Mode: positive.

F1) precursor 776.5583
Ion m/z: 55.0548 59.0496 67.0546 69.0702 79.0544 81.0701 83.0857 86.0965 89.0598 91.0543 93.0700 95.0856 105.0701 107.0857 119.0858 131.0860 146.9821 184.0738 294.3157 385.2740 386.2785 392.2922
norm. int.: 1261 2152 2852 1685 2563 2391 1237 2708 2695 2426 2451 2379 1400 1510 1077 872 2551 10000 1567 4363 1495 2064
ion: [C4H7+] [C3H7O+] [C5H7+] [C5H9+] [C6H7+] [C6H9+] [C6H11+] [C5H12N+] - [C7H7+] [C7H9+] [C7H11+] [C8H9+] [C8H11+] [C9H11+] [C10H11+] - [C5H15NO4P+] [C20H40N+] [C25H37O3+] - [C20H43NO4P+]
Assignment: Tentative composition C45H79NO7P+. Retention 7.1 min.

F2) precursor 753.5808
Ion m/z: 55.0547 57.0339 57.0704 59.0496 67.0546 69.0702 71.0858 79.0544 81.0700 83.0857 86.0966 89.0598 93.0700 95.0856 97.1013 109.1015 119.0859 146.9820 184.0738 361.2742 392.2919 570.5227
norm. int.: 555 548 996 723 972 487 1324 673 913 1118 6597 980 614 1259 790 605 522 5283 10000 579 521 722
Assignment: Small ions: 119.0859 C9H11+, 109.1015 C8H13+, 97.1013 C7H13+, 95.0856 C7H11+, 93.0700 C7H9+, 89.0598 C4H9O2+, 86.0966 C5H12N+, 83.0857 C6H11+, 81.0700 C6H9+, 79.0544 C6H7+, 71.0858 C5H11+, 67.0546 C5H7+, 59.0496 C3H7O+, 57.0704 C4H9+, 57.0339 C3H5O+, 55.0547 C4H7+. Formula: undetermined. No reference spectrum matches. Retention 5.7 min.

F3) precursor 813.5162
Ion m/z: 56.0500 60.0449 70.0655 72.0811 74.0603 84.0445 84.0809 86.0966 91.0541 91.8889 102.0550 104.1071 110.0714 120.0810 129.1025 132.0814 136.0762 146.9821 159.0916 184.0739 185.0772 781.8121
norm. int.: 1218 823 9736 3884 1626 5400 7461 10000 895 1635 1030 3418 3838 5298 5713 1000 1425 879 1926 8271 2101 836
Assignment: Small ions: 159.0916 C10H11N2+, 136.0762 C8H10NO+, 132.0814 C9H10N+, 129.1025 C6H13N2O+, 120.0810 C8H10N+, 110.0714 C5H8N3+, 104.1071 C5H14NO+, 102.0550 C4H8NO2+, 91.0541 C7H7+, 86.0966 C5H12N+, 84.0809 C5H10N+, 84.0445 C4H6NO+, 74.0603 C3H8NO+, 72.0811 C4H10N+, 70.0655 C4H8N+, 60.0449 C2H6NO+, 56.0500 C3H6N+. Possible markers: 159.0916 (tryptophan immonium), 120.0810 (phenylalanine immonium), 110.0714 (histidine immonium). Formula: undetermined. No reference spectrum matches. Retention 5.1 min.

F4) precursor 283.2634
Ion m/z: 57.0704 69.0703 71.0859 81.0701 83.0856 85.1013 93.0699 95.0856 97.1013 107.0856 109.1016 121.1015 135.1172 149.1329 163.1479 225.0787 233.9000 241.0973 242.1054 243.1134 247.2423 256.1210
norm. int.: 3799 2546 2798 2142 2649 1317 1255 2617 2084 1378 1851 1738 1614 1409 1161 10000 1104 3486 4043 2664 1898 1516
ion: [C4H9+] [C5H9+] [C5H11+] [C6H9+] [C6H11+] [C6H13+ (loss of C12H22O2)] [C7H9+ (loss of C11H26O2)] [C7H11+ (loss of C11H24O2)] [C7H13+ (loss of C11H22O2)] [C8H11+ (loss of C10H24O2)] [C8H13+ (loss of C10H22O2)] [C9H13+ (loss of C9H22O2)] [C10H15+ (loss of C8H20O2)] [C11H17+ (loss of C7H18O2)] - - - - - - [C18H31+ (loss of 2 H2O)] -
Assignment: Ion formula C18H35O2+; adduct and structure open. Retention 5.8 min.

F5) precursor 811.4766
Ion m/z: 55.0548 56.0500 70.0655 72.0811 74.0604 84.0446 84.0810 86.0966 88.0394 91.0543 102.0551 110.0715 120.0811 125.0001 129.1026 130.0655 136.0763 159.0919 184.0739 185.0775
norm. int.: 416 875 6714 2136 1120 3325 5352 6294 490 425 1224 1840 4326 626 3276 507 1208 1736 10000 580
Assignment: Small ions: 159.0919 C10H11N2+, 136.0763 C8H10NO+, 130.0655 C9H8N+, 129.1026 C6H13N2O+, 120.0811 C8H10N+, 110.0715 C5H8N3+, 102.0551 C4H8NO2+, 86.0966 C5H12N+, 84.0810 C5H10N+, 84.0446 C4H6NO+, 74.0604 C3H8NO+, 72.0811 C4H10N+, 70.0655 C4H8N+, 56.0500 C3H6N+. Possible markers: 159.0919 (tryptophan immonium), 120.0811 (phenylalanine immonium), 110.0715 (histidine immonium). Formula: undetermined. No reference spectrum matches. Retention 4.7 min.

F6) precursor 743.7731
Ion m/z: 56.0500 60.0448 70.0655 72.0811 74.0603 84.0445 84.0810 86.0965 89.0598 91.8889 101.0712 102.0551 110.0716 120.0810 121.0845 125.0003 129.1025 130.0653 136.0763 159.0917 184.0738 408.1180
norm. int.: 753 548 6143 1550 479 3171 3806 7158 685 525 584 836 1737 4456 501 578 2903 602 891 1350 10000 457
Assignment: Small ions: 159.0917 C10H11N2+, 136.0763 C8H10NO+, 130.0653 C9H8N+, 129.1025 C6H13N2O+, 120.0810 C8H10N+, 110.0716 C5H8N3+, 102.0551 C4H8NO2+, 101.0712 C4H9N2O+, 89.0598 C4H9O2+, 86.0965 C5H12N+, 84.0810 C5H10N+, 84.0445 C4H6NO+, 72.0811 C4H10N+, 70.0655 C4H8N+, 60.0448 C2H6NO+, 56.0500 C3H6N+. Possible markers: 120.0810 (phenylalanine immonium), 110.0716 (histidine immonium), 84.0810 (lysine or pipecolate immonium). Formula: undetermined. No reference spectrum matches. Retention 4.9 min.

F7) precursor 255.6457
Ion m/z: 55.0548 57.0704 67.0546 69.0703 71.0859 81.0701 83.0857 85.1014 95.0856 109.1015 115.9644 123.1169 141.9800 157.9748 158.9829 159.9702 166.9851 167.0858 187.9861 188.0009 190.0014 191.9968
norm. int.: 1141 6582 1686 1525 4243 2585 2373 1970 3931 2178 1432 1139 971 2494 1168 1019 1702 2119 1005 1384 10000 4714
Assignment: Small ions: 55.0548 C4H7+. Formula: undetermined. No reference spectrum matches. Retention 6.5 min.

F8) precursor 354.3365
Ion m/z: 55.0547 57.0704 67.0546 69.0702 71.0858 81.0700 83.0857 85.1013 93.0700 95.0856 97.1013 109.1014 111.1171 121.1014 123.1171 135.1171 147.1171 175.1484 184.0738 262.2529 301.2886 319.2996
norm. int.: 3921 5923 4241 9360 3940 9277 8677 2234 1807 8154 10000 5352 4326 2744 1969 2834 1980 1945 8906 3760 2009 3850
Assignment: Precursor loses H2O + NH3 to 319.2996. Formula candidates: C22H44NO2+ (89% of fragment height). If right, neutral C22H43NO2, [M+H]+. Assuming C22H44NO2+: fragment formulas: 319.2996 C22H39O+, 301.2886 C22H37+, 175.1484 C13H19+, 147.1171 C11H15+, 135.1171 C10H15+, 123.1171 C9H15+, 121.1014 C9H13+, 111.1171 C8H15+, 109.1014 C8H13+, 97.1013 C7H13+, 95.0856 C7H11+, 93.0700 C7H9+, 85.1013 C6H13+, 83.0857 C6H11+, 81.0700 C6H9+, 71.0858 C5H11+, 69.0702 C5H9+, 67.0546 C5H7+, 57.0704 C4H9+, 55.0547 C4H7+. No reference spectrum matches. Retention 6.7 min.

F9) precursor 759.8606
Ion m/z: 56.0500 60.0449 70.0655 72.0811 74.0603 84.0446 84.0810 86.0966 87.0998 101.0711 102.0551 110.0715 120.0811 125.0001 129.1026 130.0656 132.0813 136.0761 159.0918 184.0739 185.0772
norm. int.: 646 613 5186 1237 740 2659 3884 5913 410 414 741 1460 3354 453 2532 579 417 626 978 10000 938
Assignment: Small ions: 159.0918 C10H11N2+, 136.0761 C8H10NO+, 130.0656 C9H8N+, 129.1026 C6H13N2O+, 120.0811 C8H10N+, 110.0715 C5H8N3+, 102.0551 C4H8NO2+, 86.0966 C5H12N+, 84.0810 C5H10N+, 84.0446 C4H6NO+, 74.0603 C3H8NO+, 72.0811 C4H10N+, 70.0655 C4H8N+, 60.0449 C2H6NO+, 56.0500 C3H6N+. Possible markers: 120.0811 (phenylalanine immonium), 84.0810 (lysine or pipecolate immonium), 84.0446 (glutamate or glutamine fragment). Formula: undetermined. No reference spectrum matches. Retention 4.6 min.

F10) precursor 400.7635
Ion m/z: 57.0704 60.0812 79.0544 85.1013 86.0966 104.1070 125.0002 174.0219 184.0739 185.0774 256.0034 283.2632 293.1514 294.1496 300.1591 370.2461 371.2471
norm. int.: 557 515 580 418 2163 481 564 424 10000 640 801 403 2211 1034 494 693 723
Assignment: Small ions: 86.0966 C5H12N+, 79.0544 C6H7+, 60.0812 C3H10N+, 57.0704 C4H9+. Formula: undetermined. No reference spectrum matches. Retention 5.8 min.

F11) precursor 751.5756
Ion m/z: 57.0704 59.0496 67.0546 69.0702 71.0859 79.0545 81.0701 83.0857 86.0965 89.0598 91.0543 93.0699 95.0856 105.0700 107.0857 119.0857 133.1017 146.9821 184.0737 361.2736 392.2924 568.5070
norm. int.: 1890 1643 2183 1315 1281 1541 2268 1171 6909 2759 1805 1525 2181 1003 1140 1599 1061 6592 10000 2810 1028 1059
ion: [C4H9+] [C3H7O+] [C5H7+] [C5H9+] [C5H11+] [C6H7+] [C6H9+] [C6H11+] [C5H12N+] - [C7H7+] [C7H9+] [C7H11+] [C8H9+] [C8H11+] [C9H11+] [C10H13+] [C2H5NaO4P+] - [C23H37O3+] - [C36H67NNaO2+ (loss of C5H14NO4P)]
Assignment: Tentative composition C41H81N2NaO6P+. Retention 6.7 min.

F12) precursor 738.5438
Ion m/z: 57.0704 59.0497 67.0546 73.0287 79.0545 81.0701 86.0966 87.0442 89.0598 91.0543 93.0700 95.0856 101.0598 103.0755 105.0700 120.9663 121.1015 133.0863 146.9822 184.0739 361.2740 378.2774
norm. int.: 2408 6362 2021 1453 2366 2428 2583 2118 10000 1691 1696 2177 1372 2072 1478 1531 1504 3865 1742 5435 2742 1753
ion: [C4H9+] [C3H7O+] [C5H7+] [C3H5O2+] [C6H7+] [C6H9+] [C5H12N+] [C4H7O2+] - [C7H7+] [C7H9+] [C7H11+] [C5H9O2+] [C5H11O2+] [C8H9+] - [C9H13+] - - [C5H15NO4P+] [C23H37O3+] [C19H41NO4P+]
Assignment: Tentative composition C42H77NO7P+. Retention 6.4 min.

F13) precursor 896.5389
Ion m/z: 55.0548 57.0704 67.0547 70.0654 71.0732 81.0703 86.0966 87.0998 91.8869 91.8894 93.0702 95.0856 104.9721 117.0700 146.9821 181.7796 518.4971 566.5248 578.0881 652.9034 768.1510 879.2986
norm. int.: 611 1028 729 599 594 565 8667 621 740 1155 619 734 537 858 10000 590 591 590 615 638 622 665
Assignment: Small ions: 117.0700 C9H9+, 95.0856 C7H11+, 93.0702 C7H9+, 86.0966 C5H12N+, 81.0703 C6H9+, 70.0654 C4H8N+, 67.0547 C5H7+, 57.0704 C4H9+, 55.0548 C4H7+. Possible markers: 86.0966 (leucine or isoleucine immonium). Formula: undetermined. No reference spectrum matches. Retention 5.9 min.

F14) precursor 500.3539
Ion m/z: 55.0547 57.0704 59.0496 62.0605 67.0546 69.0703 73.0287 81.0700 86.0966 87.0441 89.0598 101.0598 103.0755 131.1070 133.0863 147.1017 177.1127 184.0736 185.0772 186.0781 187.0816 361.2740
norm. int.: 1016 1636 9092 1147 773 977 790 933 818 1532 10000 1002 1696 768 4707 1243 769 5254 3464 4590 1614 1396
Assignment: Small ions: 147.1017 C7H15O3+, 133.0863 C6H13O3+, 131.1070 C7H15O2+, 103.0755 C5H11O2+, 101.0598 C5H9O2+, 89.0598 C4H9O2+, 87.0441 C4H7O2+, 86.0966 C5H12N+, 81.0700 C6H9+, 73.0287 C3H5O2+, 69.0703 C5H9+, 67.0546 C5H7+, 62.0605 C2H8NO+, 59.0496 C3H7O+, 57.0704 C4H9+, 55.0547 C4H7+. Possible markers: 133.0863 (polyethylene glycol unit), 89.0598 (polyethylene glycol unit). Formula: undetermined. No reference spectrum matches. Retention 5.1 min.

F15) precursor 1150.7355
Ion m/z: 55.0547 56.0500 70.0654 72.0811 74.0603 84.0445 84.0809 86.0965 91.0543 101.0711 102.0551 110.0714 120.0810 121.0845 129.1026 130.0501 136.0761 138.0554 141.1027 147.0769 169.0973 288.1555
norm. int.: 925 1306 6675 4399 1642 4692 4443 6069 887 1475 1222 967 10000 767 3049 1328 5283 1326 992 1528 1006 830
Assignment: Small ions: 169.0973 C8H13N2O2+, 147.0769 C5H11N2O3+, 141.1027 C7H13N2O+, 138.0554 C7H8NO2+, 136.0761 C8H10NO+, 130.0501 C5H8NO3+, 129.1026 C6H13N2O+, 120.0810 C8H10N+, 110.0714 C5H8N3+, 102.0551 C4H8NO2+, 101.0711 C4H9N2O+, 91.0543 C7H7+, 86.0965 C5H12N+, 84.0809 C5H10N+, 84.0445 C4H6NO+, 74.0603 C3H8NO+, 72.0811 C4H10N+, 70.0654 C4H8N+, 56.0500 C3H6N+, 55.0547 C4H7+. Possible markers: 136.0761 (tyrosine immonium), 120.0810 (phenylalanine immonium), 86.0965 (leucine or isoleucine immonium). Formula: undetermined. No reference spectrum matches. Retention 4.9 min.

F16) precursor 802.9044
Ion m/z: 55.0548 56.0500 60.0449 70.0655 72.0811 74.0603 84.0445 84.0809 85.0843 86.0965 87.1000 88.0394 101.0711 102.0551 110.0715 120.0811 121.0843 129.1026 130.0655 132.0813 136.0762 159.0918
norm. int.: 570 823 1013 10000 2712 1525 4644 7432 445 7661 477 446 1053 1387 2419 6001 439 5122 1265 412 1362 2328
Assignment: Small ions: 159.0918 C10H11N2+, 136.0762 C8H10NO+, 130.0655 C9H8N+, 129.1026 C6H13N2O+, 120.0811 C8H10N+, 110.0715 C5H8N3+, 102.0551 C4H8NO2+, 101.0711 C4H9N2O+, 86.0965 C5H12N+, 84.0809 C5H10N+, 84.0445 C4H6NO+, 74.0603 C3H8NO+, 72.0811 C4H10N+, 70.0655 C4H8N+, 60.0449 C2H6NO+, 56.0500 C3H6N+, 55.0548 C4H7+. Possible markers: 159.0918 (tryptophan immonium), 120.0811 (phenylalanine immonium), 110.0715 (histidine immonium). Formula: undetermined. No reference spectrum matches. Retention 4.8 min.

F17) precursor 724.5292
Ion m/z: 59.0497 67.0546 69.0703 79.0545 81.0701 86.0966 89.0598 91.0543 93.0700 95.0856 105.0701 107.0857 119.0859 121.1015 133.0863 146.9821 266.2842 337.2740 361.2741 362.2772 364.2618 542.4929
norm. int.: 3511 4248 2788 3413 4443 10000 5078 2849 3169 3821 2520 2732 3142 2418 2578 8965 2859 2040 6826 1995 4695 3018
ion: [C3H7O+] [C5H7+] [C5H9+] [C6H7+] [C6H9+] [C5H12N+] - [C7H7+] [C7H9+] [C7H11+] [C8H9+] [C8H11+] [C9H11+] [C9H13+] - - [C18H36N+] [C21H37O3+] [C23H37O3+] - [C18H39NO4P+] [C36H64NO2+ (loss of C5H11O5P)]
Assignment: Ion formula C41H75NO7P+; adduct and structure open. This scan alone may not settle the call. Retention 6.5 min.

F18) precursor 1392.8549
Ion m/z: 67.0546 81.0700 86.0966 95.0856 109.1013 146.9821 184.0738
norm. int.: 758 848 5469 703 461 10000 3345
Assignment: Small ions: 95.0856 C7H11+, 86.0966 C5H12N+, 81.0700 C6H9+, 67.0546 C5H7+. Formula: undetermined. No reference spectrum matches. Retention 7.3 min.

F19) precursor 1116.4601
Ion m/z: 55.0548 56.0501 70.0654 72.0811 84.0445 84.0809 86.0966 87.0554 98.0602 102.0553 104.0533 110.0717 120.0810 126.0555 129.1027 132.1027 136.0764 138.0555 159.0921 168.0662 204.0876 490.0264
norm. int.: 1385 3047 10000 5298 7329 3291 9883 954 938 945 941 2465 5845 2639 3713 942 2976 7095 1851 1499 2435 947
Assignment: Small ions: 168.0662 C8H10NO3+, 159.0921 C10H11N2+, 138.0555 C7H8NO2+, 129.1027 C6H13N2O+, 126.0555 C6H8NO2+, 120.0810 C8H10N+, 110.0717 C5H8N3+, 102.0553 C4H8NO2+, 98.0602 C5H8NO+, 87.0554 C3H7N2O+, 86.0966 C5H12N+, 84.0809 C5H10N+, 84.0445 C4H6NO+, 72.0811 C4H10N+, 70.0654 C4H8N+, 55.0548 C4H7+. Possible markers: 159.0921 (tryptophan immonium), 120.0810 (phenylalanine immonium), 110.0717 (histidine immonium). Formula: undetermined. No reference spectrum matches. Retention 8.5 min.

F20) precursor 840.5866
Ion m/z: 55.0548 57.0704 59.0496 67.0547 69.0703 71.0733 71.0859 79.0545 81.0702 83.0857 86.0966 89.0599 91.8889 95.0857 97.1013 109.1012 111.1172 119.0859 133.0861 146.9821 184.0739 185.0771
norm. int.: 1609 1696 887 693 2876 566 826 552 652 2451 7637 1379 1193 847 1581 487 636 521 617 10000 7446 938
ion: [C4H7+] [C4H9+] [C3H7O+] [C5H7+] [C5H9+] - [C5H11+] [C6H7+] [C6H9+] [C6H11+] [C5H12N+] - - [C7H11+] [C7H13+] [C8H13+] [C8H15+] [C9H11+] - [C2H5NaO4P+] - -
Assignment: A weak lead: PC O-40:7, C48H84NO7P, [M+Na]+. Retention 6.8 min.

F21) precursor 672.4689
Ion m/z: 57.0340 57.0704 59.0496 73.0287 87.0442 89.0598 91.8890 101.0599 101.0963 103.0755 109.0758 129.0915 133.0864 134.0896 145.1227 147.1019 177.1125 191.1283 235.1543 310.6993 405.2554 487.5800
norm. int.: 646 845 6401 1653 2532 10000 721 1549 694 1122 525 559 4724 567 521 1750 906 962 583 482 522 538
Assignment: Formula candidates: C36H66NO10+ (84% of fragment height). If right, neutral C36H62O10, [M+NH4]+. Assuming C36H66NO10+: assigned ions: 235.1543 C11H23O5+, 191.1283 C9H19O4+, 147.1019 C7H15O3+, 145.1227 C8H17O2+, 129.0915 C7H13O2+, 103.0755 C5H11O2+, 101.0963 C6H13O+, 101.0599 C5H9O2+, 87.0442 C4H7O2+, 73.0287 C3H5O2+, 59.0496 C3H7O+, 57.0704 C4H9+, 57.0340 C3H5O+. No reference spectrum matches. Retention 6.5 min.

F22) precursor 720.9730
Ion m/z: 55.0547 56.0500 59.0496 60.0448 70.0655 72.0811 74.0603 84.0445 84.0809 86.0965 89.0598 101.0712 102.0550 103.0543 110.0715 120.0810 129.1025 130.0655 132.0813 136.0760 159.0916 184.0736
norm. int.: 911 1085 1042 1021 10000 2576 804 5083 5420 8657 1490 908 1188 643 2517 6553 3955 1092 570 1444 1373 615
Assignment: Small ions: 159.0916 C10H11N2+, 136.0760 C8H10NO+, 132.0813 C9H10N+, 130.0655 C9H8N+, 129.1025 C6H13N2O+, 120.0810 C8H10N+, 110.0715 C5H8N3+, 103.0543 C8H7+, 102.0550 C4H8NO2+, 101.0712 C4H9N2O+, 89.0598 C4H9O2+, 86.0965 C5H12N+, 84.0809 C5H10N+, 84.0445 C4H6NO+, 74.0603 C3H8NO+, 72.0811 C4H10N+, 70.0655 C4H8N+, 60.0448 C2H6NO+, 59.0496 C3H7O+, 56.0500 C3H6N+, 55.0547 C4H7+. Possible markers: 120.0810 (phenylalanine immonium), 110.0715 (histidine immonium), 84.0809 (lysine or pipecolate immonium). Formula: undetermined. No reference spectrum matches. Retention 4.9 min.

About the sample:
Organism: Homo sapiens
Acquired on: Q Exactive
Study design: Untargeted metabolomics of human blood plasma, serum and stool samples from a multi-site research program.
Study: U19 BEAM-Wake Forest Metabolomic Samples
